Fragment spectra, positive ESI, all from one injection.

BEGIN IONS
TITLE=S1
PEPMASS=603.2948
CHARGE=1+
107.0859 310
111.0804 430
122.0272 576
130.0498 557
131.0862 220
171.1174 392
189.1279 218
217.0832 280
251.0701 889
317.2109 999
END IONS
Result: Fragments with one fitting formula: 171.1174 C13H15+, 131.0862 C10H11+, 130.0498 C5H8NO3+, 107.0859 C8H11+. Formula: undetermined. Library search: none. RT = 2.9 min

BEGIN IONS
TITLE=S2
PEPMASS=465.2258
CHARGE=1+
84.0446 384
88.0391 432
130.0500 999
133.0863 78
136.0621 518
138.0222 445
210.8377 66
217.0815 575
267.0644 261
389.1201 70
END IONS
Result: Ion formula probably C23H38NaO6S+. This ion alone may not settle the call. Some main peaks are unassigned, so the spectrum may be mixed. RT = 2.9 min

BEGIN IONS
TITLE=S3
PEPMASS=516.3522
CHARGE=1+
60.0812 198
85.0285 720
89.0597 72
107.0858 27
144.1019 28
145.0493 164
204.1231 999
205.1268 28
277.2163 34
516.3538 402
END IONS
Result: Assigned ions: 204.1231 C9H18NO4+, 145.0493 C6H9O4+, 85.0285 C4H5O2+, 60.0812 C3H10N+. Ion formula probably C27H50NO8+. Estimated probability 0.61. RT = 2.9 min

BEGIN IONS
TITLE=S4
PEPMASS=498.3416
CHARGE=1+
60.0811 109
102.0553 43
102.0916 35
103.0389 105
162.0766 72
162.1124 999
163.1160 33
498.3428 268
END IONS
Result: Fragment formulas: 162.1124 C7H16NO3+, 162.0766 C6H12NO4+, 103.0389 C4H7O3+, 60.0811 C3H10N+. Ion formula probably C27H48NO7+. Estimated probability 0.74. RT = 3.0 min

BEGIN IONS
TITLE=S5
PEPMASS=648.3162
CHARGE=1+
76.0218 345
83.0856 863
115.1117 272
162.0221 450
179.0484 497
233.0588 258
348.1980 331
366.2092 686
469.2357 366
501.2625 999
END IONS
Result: Fragment formulas: 366.2092 C20H32NO3S+, 162.0221 C5H8NO3S+, 83.0856 C6H11+, 76.0218 C2H6NS+. Ion formula probably C29H50N3O11S+. Estimated probability 0.63. RT = 3.0 min

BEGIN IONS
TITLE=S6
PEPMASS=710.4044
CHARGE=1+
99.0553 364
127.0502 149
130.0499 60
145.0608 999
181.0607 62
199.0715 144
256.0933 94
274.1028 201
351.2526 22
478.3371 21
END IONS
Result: Fragments with one fitting formula: 130.0499 C5H8NO3+, 99.0553 C4H7N2O+. Formula: undetermined. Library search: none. RT = 3.2 min

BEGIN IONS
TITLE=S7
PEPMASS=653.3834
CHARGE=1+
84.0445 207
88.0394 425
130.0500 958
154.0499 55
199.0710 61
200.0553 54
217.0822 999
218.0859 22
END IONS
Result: Fragments with one fitting formula: 130.0500 C5H8NO3+, 88.0394 C3H6NO2+, 84.0445 C4H6NO+. Formula: undetermined. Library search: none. RT = 3.2 min

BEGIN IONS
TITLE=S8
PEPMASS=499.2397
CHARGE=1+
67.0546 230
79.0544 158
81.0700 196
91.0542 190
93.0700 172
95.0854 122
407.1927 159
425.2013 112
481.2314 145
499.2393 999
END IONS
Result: Mass differences fit H2O to 481.2314. Candidate ion formulas, none certain: C21H39O13+, score 0.84; C22H35N4O9+, score 0.09. The first would be C21H38O13 as [M+H]+. If C21H39O13+: fragment formulas: 91.0542 C7H7+, 81.0700 C6H9+, 67.0546 C5H7+. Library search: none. RT = 3.4 min

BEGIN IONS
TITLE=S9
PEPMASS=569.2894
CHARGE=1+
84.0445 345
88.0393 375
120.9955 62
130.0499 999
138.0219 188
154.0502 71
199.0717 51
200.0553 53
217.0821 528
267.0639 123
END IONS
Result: Fragments: 217.0821 C8H13N2O5+, 154.0502 C7H8NO3+, 138.0219 C3H8NO3S+, 130.0499 C5H8NO3+, 88.0393 C3H6NO2+, 84.0445 C4H6NO+. Ion formula probably C28H45N2O8S+. Class: Carboxylic acids and derivatives. Estimated probability 0.83. RT = 3.7 min

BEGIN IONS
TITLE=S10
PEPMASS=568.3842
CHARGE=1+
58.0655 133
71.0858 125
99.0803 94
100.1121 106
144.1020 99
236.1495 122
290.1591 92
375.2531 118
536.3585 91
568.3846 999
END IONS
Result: Mass differences fit CH4O to 536.3585. Candidate ion formulas, none certain: C31H54NO8+, score 0.52. If C31H54NO8+: fragments: 375.2531 C23H35O4+, 236.1495 C10H22NO5+, 71.0858 C5H11+, 58.0655 C3H8N+. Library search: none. RT = 3.7 min

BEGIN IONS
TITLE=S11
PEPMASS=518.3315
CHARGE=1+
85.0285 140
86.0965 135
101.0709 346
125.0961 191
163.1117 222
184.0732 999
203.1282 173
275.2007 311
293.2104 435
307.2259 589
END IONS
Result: Fragments with one fitting formula: 101.0709 C4H9N2O+, 86.0965 C5H12N+, 85.0285 C4H5O2+. Formula: undetermined. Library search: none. RT = 3.9 min

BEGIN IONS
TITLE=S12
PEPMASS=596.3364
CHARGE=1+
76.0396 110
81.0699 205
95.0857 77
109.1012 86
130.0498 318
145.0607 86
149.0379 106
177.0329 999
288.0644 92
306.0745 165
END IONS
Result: Fragment formulas: 145.0607 C5H9N2O3+, 130.0498 C5H8NO3+, 81.0699 C6H9+, 76.0396 C2H6NO2+. Ion formula probably C30H50N3O7S+. Estimated probability 0.83. RT = 3.9 min

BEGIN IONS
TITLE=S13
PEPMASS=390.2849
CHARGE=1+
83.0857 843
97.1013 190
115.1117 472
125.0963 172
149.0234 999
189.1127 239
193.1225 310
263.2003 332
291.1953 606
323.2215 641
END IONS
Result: Peaks explained: 323.2215 C19H31O4+, 149.0234 C8H5O3+, 83.0857 C6H11+. Ion formula probably C20H40NO6+. Estimated probability 0.83. RT = 4.1 min

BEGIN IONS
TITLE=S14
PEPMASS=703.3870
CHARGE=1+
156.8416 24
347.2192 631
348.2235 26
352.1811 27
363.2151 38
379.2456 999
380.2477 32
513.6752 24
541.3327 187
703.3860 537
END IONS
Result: Mass differences fit C6H10O5 to 541.3327. Ion formula probably C43H51N4O5+. Estimated probability 0.51. RT = 4.4 min.
Candidates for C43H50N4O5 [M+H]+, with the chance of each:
- COC(=O)C1=C2Nc3ccccc3C23CCN2CC4(CC5CC67CCOC6CCN6CCC8(c9cccc(OC)c9N(C4)C58)C67)C4OCCC4(C1)C23, p=0.16
- none of these, p=0.84

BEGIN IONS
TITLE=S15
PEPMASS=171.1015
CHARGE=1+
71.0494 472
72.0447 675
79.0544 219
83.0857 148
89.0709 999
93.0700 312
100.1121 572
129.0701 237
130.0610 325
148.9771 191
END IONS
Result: The ion is C9H15O3+. This scan alone may not settle the call. RT = 4.6 min

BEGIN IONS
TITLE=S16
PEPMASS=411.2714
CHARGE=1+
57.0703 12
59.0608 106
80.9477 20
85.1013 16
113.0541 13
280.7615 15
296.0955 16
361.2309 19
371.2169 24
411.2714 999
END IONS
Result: Fragments with one fitting formula: 85.1013 C6H13+, 59.0608 C2H7N2+, 57.0703 C4H9+. Formula: undetermined. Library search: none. RT = 4.8 min

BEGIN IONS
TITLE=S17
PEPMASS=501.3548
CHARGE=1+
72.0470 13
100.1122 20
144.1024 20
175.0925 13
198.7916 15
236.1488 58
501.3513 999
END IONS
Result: Ion formula probably C29H50NaO5+. This ion alone may not settle the call. RT = 4.9 min

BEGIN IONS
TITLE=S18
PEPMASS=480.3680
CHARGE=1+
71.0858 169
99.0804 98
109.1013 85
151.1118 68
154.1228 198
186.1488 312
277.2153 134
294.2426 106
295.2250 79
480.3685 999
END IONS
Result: Ion formula probably C28H50NO5+. This scan alone may not settle the call. Estimated probability 0.80. RT = 5.3 min

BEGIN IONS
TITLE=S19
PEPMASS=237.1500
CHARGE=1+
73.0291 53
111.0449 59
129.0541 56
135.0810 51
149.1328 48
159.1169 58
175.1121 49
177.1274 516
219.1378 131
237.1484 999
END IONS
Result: Ion formula probably C14H21O3+. This spectrum alone may not be enough to confirm it. Estimated probability 0.72. RT = 5.5 min

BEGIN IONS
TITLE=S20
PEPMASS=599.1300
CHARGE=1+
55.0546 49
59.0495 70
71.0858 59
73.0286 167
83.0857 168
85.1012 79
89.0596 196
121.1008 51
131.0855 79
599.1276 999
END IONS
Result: Candidate ion formulas, none certain: C31H23N2O11+, score 0.58. If C31H23N2O11+: peaks explained: 131.0855 C10H11+, 89.0596 C4H9O2+, 73.0286 C3H5O2+. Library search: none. RT = 5.6 min

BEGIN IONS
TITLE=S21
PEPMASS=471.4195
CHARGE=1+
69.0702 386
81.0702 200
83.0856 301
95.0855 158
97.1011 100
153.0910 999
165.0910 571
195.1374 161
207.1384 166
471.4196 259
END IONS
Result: Peaks explained: 165.0910 C10H13O2+, 153.0910 C9H13O2+. Ion formula probably C32H55O2+. Estimated probability 0.82. RT = 5.6 min

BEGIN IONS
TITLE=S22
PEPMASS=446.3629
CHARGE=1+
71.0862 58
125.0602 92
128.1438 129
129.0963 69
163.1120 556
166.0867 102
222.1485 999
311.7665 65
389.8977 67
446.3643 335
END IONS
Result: Fragments: 222.1485 C13H20NO2+, 166.0867 C9H12NO2+, 163.1120 C11H15O+, 128.1438 C8H18N+, 125.0602 C7H9O2+, 71.0862 C5H11+. Ion formula probably C28H48NO3+. Estimated probability 0.81. RT = 5.8 min

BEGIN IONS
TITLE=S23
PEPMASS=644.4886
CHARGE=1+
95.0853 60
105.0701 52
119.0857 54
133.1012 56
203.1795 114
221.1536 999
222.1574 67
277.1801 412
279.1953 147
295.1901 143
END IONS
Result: Fragment formulas: 279.1953 C17H27O3+, 277.1801 C17H25O3+, 221.1536 C14H21O2+. Ion formula probably C39H66NO6+. Estimated probability 0.63. RT = 5.9 min

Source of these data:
Source given for the study: environmental samples
Instrument: Q Exactive
Study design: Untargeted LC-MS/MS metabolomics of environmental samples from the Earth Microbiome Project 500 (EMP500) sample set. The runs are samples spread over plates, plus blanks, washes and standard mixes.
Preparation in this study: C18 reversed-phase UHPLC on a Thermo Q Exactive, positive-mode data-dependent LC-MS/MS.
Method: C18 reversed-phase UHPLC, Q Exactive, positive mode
Project: EMP 500 Metabolomics
